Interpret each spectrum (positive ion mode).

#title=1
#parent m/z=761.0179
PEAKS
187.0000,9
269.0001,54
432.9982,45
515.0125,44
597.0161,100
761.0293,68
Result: Probably not a sample metabolite as such: salt cluster ion, C18H27O18Na10+. RT 0.4 min.

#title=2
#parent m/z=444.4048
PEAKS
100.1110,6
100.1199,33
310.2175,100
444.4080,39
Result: Ion formula probably C26H54NO4+. RT 3.2 min.

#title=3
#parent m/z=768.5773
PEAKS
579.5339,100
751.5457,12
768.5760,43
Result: Main product ions: 751.5457 C40H80O10P+, 579.5339 C37H71O4+. Ion formula probably C40H83NO10P+. RT 6.1 min.

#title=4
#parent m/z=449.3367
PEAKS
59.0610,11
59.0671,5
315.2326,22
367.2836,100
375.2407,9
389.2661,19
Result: Ion formula probably C26H45N2O4+. This ion alone may not settle the call. RT 3.1 min.

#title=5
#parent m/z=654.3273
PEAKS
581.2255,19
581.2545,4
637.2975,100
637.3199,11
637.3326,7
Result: Ion formula probably C33H54NO8P2+. A better scan would help confirm this. RT 2.7 min.

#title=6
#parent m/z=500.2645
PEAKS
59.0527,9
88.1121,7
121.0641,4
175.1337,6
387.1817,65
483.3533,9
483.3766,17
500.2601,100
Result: Small ions: 88.1121 C5H14N+. Tentative formulas, best first: C28H38NO7+ (score 0.16, explains 60%). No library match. RT 0.5 min.

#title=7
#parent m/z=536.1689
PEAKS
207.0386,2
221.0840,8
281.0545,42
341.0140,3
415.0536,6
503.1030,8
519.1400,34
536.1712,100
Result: Likely siloxane background ion. RT 6.9 min.

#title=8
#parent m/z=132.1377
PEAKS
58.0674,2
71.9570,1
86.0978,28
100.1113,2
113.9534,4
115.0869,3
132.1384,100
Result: Ion formula probably C7H18NO+. This spectrum alone may not be enough to confirm it. RT 1.4 min.

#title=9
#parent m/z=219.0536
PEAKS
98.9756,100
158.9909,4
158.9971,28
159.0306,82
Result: Likely metal adduct ion. RT 7.9 min.

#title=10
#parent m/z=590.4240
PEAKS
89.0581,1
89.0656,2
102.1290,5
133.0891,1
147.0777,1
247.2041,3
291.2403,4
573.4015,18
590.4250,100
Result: Losses from the precursor: NH3 to 573.4015. Small ions: 102.1290 C6H16N+. No confident formula. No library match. RT 1.4 min.

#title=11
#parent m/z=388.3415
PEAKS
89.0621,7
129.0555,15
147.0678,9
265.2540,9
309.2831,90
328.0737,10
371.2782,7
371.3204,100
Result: Ion formula probably C22H46NO4+. This spectrum alone may not be enough to confirm it. RT 3.3 min.

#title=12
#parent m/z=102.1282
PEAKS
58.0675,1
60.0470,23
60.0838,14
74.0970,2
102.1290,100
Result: Ion formula probably C6H16N+. RT 6.9 min.

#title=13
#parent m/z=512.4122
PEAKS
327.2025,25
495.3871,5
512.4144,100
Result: Losses from the precursor: NH3 to 495.3871. Fragments: 495.3871 C26H55O8+, 327.2025 C14H31O8+. C26H58NO8+; most likely C26H54O8 as [M+NH4]+. No structure assigned. Class: Organooxygen compounds. RT 6.5 min.
Structure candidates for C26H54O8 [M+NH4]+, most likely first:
  29% Dodecylheptaglycol, CCCCCCCCCCCCOCCOCCOCCOCCOCCOCCOCCO
  4% CCCCCCCC(CCCC)OCCOCCOCCOCCOCCOCCOCCO
  67% none of these

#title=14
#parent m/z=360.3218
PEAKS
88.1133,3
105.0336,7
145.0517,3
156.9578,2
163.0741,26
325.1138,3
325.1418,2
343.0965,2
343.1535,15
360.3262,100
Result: Ion formula probably C22H43NNaO+. This ion alone may not settle the call. RT 4.4 min.

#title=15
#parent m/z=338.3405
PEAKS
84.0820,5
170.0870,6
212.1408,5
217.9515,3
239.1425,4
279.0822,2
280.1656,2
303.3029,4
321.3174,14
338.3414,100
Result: Losses from the precursor: H2O + NH3 to 303.3029. Fragment formulas: 321.3174 C22H41O+, 84.0820 C5H10N+. C22H44NO+; most likely C22H43NO as [M+H]+. No structure assigned. RT 4.7 min.

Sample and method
Species: Rattus norvegicus
Study design: Rats selectively bred for low (LCR) or high (HCR) running capacity were sampled at rest or after 10 minutes of exercise. Mitochondria isolated from gastrocnemius muscle were profiled by lipidomics-style LC-MS. The design compares exercise versus rest and the two lines.
Method: positive mode
Run type: standard
Material: lipid standards
Project: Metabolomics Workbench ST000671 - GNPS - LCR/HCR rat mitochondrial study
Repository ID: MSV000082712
